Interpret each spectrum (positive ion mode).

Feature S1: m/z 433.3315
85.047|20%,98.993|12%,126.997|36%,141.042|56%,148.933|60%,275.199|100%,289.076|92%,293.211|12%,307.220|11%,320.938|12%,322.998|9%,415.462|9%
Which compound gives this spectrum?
Ion formula probably C27H45O4+. A better scan would help confirm this. Some main peaks are unassigned, so the spectrum may be mixed. Elutes at 45.3 min.

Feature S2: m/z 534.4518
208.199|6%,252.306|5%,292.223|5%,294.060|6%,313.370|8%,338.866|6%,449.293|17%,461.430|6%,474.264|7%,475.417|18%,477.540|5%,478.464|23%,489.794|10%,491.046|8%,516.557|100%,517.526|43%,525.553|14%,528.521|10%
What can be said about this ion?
Ion formula probably C33H60NO4+. A better scan would help confirm this. Some main peaks are unassigned, so the spectrum may be mixed. Elutes at 45.3 min.

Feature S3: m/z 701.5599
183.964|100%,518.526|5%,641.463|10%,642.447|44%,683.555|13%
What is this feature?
Ion formula probably C39H78N2O6P+. A better scan would help confirm this. Some main peaks are unassigned, so the spectrum may be mixed. Elutes at 45.9 min.

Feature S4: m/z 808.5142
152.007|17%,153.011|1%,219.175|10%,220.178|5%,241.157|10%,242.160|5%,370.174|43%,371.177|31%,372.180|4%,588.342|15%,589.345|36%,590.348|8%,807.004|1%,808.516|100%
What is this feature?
Ion formula probably C48H69N3NaO6+. What was isolated is the M+2 isotope of that ion. Estimated probability 0.61. Elutes at 45.8 min.

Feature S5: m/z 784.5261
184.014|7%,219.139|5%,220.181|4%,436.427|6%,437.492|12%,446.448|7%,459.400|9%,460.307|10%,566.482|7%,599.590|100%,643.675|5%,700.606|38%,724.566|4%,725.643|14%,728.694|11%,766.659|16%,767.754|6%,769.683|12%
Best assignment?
Ion formula probably C48H70N3O6+. This ion alone may not settle the call. Some main peaks are unassigned, so the spectrum may be mixed. Elutes at 45.7 min.

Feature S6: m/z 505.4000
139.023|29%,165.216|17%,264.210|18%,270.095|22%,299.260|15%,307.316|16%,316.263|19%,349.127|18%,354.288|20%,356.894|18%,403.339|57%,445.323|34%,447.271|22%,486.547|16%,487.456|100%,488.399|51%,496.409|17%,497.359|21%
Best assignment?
Ion formula probably C30H53N2O4+. A better scan would help confirm this. Elutes at 45.7 min.

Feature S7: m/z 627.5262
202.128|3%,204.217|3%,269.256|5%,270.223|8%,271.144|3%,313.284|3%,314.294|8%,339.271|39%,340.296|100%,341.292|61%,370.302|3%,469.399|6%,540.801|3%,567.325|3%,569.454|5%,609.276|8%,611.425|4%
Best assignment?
Ion formula probably C41H69O4+. What was isolated is the M+2 isotope of that ion. Estimated probability 0.52. Elutes at 45.5 min.

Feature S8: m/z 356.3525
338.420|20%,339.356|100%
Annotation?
Ion formula probably C22H46NO2+. Some main peaks are unassigned, so the spectrum may be mixed. Elutes at 45.1 min.

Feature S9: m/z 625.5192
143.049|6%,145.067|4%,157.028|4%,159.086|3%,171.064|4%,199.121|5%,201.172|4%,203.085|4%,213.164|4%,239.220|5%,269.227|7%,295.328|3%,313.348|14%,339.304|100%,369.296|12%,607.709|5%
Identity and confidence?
Ion formula probably C41H69O4+. Elutes at 45.0 min.

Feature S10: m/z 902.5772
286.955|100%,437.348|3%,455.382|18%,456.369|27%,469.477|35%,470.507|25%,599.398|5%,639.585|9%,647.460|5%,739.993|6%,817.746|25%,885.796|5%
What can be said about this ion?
The ion is C47H85NO13P+. This ion alone may not settle the call. Elutes at 45.0 min.

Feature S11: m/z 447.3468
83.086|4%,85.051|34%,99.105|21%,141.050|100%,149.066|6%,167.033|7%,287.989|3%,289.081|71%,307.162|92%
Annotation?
Ion formula probably C28H47O4+. A better scan would help confirm this. Some main peaks are unassigned, so the spectrum may be mixed. Elutes at 45.0 min.

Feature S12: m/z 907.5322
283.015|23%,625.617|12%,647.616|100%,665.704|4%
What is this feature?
Ion formula probably C47H81NaO13P+. Elutes at 45.1 min.

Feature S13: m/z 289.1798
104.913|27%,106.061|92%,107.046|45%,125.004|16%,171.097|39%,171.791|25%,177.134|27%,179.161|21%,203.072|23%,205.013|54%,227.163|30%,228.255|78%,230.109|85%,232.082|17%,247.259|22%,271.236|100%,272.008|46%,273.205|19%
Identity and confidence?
Ion formula probably C18H25O3+. Some main peaks are unassigned, so the spectrum may be mixed. Elutes at 45.3 min.

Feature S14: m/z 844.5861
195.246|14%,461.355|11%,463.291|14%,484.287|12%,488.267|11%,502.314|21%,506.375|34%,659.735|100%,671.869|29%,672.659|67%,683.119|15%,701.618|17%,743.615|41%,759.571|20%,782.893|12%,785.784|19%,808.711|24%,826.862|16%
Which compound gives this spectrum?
Ion formula probably C49H83NO8P+. Elutes at 45.7 min.

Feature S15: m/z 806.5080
241.116|8% = C9H18N2NaO4+,370.184|53%,588.417|100%,589.405|4%
Identity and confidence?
Ion C48H69N3NaO6+, likely [M+Na]+ of C48H69N3O6; structure open. A better scan would help confirm this. Estimated probability 0.75. Elutes at 45.5 min.
Ranked candidates for C48H69N3O6 [M+Na]+: 30% Irganox 3114, CC(C)(C)c1cc(Cn2c(=O)n(Cc3cc(C(C)(C)C)c(O)c(C(C)(C)C)c3)c(=O)n(Cc3cc(C(C)(C)C)c(O)c(C(C)(C)C)c3)c2=O)cc(C(C)(C)C)c1O; 70% other

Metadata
Organism or sample type: Homo sapiens
Mass spectrometer: LTQ Orbitrap Velos
Preparation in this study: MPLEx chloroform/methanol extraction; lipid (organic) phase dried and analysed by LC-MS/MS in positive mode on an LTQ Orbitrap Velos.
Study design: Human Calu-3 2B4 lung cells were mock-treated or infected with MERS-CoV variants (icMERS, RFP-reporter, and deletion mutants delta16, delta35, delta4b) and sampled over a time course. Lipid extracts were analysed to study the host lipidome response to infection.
Treatment: mock infection
Method: lipidomics, positive mode
Material: Calu-3 2B4 cells
Time: 7 hours
Study: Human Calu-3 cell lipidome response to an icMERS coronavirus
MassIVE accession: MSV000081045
